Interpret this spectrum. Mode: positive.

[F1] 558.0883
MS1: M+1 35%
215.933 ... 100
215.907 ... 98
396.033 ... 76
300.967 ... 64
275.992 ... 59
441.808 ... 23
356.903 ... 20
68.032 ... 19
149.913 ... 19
Reads as inorganic or metal-containing ion. Retention 3.4 min. Collision energy 40.

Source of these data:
Species: Triticum aestivum
Instrument: Thermo Q Exactive HF-X Orbitrap
Sample metadata: method: positive polarity, C18; strain: Zhengmai 7698; material: grain; extract: 80% methanol; sample source: wheat grains; chromatography: Reversed phase; Thermo Hypersil GOLD C18 (100 x 2.1mm, 1.9um)
Dataset: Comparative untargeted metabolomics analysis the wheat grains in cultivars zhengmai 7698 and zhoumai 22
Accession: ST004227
